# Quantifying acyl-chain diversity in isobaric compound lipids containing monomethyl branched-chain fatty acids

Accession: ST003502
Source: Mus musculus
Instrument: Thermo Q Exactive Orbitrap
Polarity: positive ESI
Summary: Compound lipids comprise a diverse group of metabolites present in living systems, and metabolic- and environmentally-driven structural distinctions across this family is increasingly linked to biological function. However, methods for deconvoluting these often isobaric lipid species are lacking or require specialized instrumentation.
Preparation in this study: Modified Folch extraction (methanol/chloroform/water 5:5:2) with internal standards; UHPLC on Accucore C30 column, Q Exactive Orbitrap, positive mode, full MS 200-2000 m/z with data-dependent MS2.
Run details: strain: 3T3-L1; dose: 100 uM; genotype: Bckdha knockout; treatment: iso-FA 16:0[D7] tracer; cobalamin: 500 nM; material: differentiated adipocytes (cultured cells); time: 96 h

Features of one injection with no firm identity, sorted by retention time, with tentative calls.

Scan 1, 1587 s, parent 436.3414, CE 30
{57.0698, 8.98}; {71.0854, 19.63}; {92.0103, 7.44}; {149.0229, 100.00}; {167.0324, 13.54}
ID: Likely formula C26H42O4 ([M+NH4]+, ion C26H46NO4+).
Fragment ions: m/z 57.0698 C4H9+; m/z 71.0854 C5H11+; m/z 149.0229 C8H5O3+
Ranked candidates for C26H42O4 [M+NH4]+: Dinonyl phthalate, CCCCCCCCCOC(=O)c1ccccc1C(=O)OCCCCCCCCC, p=0.11; Octyl decyl phthalate, CCCCCCCCCCOC(=O)c1ccccc1C(=O)OCCCCCCCC, p=0.05; 1-O-heptyl 2-O-undecyl benzene-1,2-dicarboxylate, CCCCCCCCCCCOC(=O)c1ccccc1C(=O)OCCCCCCC, p=0.04; bis(2-ethylheptyl) benzene-1,2-dicarboxylate, CCCCCC(CC)COC(=O)c1ccccc1C(=O)OCC(CC)CCCCC, p=0.03; not listed, p=0.77

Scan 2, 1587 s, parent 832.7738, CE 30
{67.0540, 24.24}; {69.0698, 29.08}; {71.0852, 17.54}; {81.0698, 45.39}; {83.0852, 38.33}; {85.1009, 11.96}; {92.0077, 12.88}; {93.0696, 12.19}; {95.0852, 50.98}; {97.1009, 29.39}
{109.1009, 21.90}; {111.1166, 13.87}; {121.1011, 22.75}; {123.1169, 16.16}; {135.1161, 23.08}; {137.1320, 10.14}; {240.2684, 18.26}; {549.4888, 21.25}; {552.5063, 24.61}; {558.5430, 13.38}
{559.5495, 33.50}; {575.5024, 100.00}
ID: Tentative composition C53H102NO5+.
Fragment ions: m/z 67.0540 C5H7+; m/z 69.0698 C5H9+; m/z 71.0852 C5H11+; m/z 81.0698 C6H9+; m/z 83.0852 C6H11+; m/z 85.1009 C6H13+; m/z 93.0696 C7H9+; m/z 95.0852 C7H11+; m/z 97.1009 C7H13+; m/z 109.1009 C8H13+; m/z 111.1166 C8H15+; m/z 121.1011 C9H13+; m/z 123.1169 C9H15+; m/z 135.1161 C10H15+; m/z 137.1320 C10H17+; m/z 240.2684 C16H34N+; m/z 558.5430 C34H72NO4+; m/z 575.5024 C37H67O4+

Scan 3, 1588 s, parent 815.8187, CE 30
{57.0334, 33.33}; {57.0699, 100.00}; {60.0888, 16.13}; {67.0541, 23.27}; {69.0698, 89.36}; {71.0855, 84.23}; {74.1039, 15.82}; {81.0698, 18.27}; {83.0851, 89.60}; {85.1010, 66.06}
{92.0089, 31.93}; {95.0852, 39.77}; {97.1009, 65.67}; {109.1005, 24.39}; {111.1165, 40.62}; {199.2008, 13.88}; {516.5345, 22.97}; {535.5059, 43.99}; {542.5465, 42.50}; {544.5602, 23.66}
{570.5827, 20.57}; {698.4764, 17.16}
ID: Fragments with one fitting formula: 111.1165 C8H15+, 109.1005 C8H13+, 97.1009 C7H13+, 95.0852 C7H11+, 85.1010 C6H13+, 83.0851 C6H11+, 81.0698 C6H9+, 71.0855 C5H11+, 69.0698 C5H9+, 67.0541 C5H7+, 57.0699 C4H9+, 57.0334 C3H5O+.

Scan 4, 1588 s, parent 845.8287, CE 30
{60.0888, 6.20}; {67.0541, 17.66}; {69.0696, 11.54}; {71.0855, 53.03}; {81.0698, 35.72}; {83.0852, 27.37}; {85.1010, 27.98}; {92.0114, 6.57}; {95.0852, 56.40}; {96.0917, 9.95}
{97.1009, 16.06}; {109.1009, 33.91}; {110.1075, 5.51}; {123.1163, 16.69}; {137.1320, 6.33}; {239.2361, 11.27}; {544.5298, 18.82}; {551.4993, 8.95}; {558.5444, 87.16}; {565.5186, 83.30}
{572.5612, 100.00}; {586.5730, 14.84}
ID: Fragments with one fitting formula: 137.1320 C10H17+, 123.1163 C9H15+, 109.1009 C8H13+, 97.1009 C7H13+, 95.0852 C7H11+, 85.1010 C6H13+, 83.0852 C6H11+, 81.0698 C6H9+, 71.0855 C5H11+, 69.0696 C5H9+, 67.0541 C5H7+.

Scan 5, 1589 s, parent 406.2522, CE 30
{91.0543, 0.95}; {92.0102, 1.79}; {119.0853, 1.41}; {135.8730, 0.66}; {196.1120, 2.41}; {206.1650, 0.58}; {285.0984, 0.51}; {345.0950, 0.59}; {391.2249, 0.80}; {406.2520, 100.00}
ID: Tentatively diAMS, CC(C)(c1ccccc1)c1ccc(Nc2ccc(C(C)(C)c3ccccc3)cc2)cc1 (C30H31N, [M+H]+).

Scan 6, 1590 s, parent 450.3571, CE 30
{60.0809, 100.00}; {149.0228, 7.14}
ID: Composition C27H48NO4+; not identified further. This scan alone may not settle the call.
Fragment ions: m/z 60.0809 C3H10N+; m/z 149.0228 C8H5O3+

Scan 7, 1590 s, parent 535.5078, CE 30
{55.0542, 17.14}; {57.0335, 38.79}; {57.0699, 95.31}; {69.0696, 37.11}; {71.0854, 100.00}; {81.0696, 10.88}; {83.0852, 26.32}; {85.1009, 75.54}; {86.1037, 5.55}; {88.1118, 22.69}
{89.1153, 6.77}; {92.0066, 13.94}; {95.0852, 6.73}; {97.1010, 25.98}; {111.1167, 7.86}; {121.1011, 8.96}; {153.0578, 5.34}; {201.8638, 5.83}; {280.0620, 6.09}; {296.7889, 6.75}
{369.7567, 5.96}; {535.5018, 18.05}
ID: Fragments with one fitting formula: 121.1011 C9H13+, 111.1167 C8H15+, 97.1010 C7H13+, 95.0852 C7H11+, 88.1118 C5H14N+, 85.1009 C6H13+, 83.0852 C6H11+, 81.0696 C6H9+, 71.0854 C5H11+, 69.0696 C5H9+, 57.0699 C4H9+, 57.0335 C3H5O+, 55.0542 C4H7+.

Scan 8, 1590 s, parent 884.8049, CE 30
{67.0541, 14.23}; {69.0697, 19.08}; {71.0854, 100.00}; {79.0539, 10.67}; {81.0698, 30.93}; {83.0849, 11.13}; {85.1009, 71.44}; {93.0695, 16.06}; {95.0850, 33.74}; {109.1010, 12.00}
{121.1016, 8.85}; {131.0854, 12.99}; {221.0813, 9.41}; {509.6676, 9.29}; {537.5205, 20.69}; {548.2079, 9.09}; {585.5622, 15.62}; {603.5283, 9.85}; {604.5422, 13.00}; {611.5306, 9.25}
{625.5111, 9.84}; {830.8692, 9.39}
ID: Tentative composition C57H106NO5+.
Fragment ions: m/z 67.0541 C5H7+; m/z 69.0697 C5H9+; m/z 71.0854 C5H11+; m/z 79.0539 C6H7+; m/z 81.0698 C6H9+; m/z 83.0849 C6H11+; m/z 85.1009 C6H13+; m/z 93.0695 C7H9+; m/z 95.0850 C7H11+; m/z 109.1010 C8H13+; m/z 121.1016 C9H13+; m/z 131.0854 C10H11+; m/z 604.5422 C39H72O4+•

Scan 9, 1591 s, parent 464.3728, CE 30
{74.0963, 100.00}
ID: Tentative composition C28H50NO4+.
Fragment ions: m/z 74.0963 C4H12N+

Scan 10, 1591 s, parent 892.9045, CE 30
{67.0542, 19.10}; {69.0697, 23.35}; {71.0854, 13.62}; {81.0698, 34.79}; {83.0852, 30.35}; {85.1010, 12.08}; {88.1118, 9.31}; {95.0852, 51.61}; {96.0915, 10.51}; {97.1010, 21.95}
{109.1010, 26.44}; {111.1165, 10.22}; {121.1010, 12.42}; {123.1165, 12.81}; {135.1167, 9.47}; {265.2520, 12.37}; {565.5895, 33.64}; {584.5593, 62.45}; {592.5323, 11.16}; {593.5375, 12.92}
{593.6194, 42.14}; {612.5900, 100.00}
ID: Fragments with one fitting formula: 135.1167 C10H15+, 123.1165 C9H15+, 121.1010 C9H13+, 111.1165 C8H15+, 109.1010 C8H13+, 97.1010 C7H13+, 95.0852 C7H11+, 88.1118 C5H14N+, 85.1010 C6H13+, 83.0852 C6H11+, 81.0698 C6H9+, 71.0854 C5H11+, 69.0697 C5H9+, 67.0542 C5H7+.

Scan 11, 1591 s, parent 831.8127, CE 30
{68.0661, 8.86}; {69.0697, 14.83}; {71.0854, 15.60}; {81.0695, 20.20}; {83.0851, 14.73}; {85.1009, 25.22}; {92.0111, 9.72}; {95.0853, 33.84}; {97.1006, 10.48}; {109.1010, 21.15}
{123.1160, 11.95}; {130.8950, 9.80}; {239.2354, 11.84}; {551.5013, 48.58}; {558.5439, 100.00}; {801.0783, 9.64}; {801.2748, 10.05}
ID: Fragments with one fitting formula: 123.1160 C9H15+, 109.1010 C8H13+, 97.1006 C7H13+, 95.0853 C7H11+, 85.1009 C6H13+, 83.0851 C6H11+, 81.0695 C6H9+, 71.0854 C5H11+, 69.0697 C5H9+.

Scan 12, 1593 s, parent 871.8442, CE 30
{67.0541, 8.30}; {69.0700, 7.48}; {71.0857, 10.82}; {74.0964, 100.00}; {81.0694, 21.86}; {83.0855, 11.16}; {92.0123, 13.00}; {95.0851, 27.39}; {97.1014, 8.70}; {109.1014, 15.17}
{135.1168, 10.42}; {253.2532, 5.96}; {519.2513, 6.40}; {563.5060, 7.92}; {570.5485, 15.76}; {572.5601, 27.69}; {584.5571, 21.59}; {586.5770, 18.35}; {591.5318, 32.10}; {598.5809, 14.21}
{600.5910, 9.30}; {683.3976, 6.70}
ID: Fragments with one fitting formula: 135.1168 C10H15+, 109.1014 C8H13+, 97.1014 C7H13+, 95.0851 C7H11+, 83.0855 C6H11+, 81.0694 C6H9+, 74.0964 C4H12N+, 71.0857 C5H11+, 69.0700 C5H9+, 67.0541 C5H7+.

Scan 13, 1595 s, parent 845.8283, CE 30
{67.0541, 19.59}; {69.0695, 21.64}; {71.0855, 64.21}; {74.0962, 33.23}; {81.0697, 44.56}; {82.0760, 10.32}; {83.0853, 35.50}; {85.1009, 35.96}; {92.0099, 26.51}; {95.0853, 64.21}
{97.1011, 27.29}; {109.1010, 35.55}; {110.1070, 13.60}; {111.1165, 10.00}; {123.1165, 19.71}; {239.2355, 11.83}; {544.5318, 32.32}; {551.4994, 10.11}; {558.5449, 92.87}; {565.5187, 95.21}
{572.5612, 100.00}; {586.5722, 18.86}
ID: Fragments with one fitting formula: 123.1165 C9H15+, 111.1165 C8H15+, 109.1010 C8H13+, 97.1011 C7H13+, 95.0853 C7H11+, 85.1009 C6H13+, 83.0853 C6H11+, 81.0697 C6H9+, 74.0962 C4H12N+, 71.0855 C5H11+, 69.0695 C5H9+, 67.0541 C5H7+.

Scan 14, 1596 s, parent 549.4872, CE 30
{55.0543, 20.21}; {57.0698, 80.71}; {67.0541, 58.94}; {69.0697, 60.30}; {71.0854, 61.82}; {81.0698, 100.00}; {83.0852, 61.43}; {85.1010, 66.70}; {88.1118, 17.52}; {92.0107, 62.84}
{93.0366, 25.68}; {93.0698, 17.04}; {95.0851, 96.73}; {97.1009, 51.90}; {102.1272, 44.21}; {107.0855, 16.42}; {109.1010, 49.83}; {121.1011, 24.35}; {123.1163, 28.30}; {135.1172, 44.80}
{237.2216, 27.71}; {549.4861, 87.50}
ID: Tentative composition C35H65O4+.
Fragment ions: m/z 55.0543 C4H7+; m/z 57.0698 C4H9+; m/z 67.0541 C5H7+; m/z 69.0697 C5H9+; m/z 71.0854 C5H11+; m/z 81.0698 C6H9+; m/z 83.0852 C6H11+; m/z 85.1010 C6H13+; m/z 93.0698 C7H9+; m/z 95.0851 C7H11+; m/z 97.1009 C7H13+; m/z 107.0855 C8H11+; m/z 109.1010 C8H13+; m/z 121.1011 C9H13+; m/z 123.1163 C9H15+; m/z 135.1172 C10H15+; m/z 237.2216 C16H29O+; m/z 549.4861 precursor

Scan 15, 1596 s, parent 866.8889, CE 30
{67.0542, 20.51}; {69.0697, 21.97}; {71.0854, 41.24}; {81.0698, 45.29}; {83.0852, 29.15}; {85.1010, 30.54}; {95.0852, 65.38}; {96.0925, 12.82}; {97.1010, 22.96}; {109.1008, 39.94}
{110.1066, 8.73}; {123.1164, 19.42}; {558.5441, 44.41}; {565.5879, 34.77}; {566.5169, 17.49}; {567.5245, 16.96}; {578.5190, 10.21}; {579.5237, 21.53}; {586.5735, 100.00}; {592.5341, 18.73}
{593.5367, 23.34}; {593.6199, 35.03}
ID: Fragments with one fitting formula: 123.1164 C9H15+, 109.1008 C8H13+, 97.1010 C7H13+, 95.0852 C7H11+, 85.1010 C6H13+, 83.0852 C6H11+, 81.0698 C6H9+, 71.0854 C5H11+, 69.0697 C5H9+, 67.0542 C5H7+. The spectrum may be mixed.
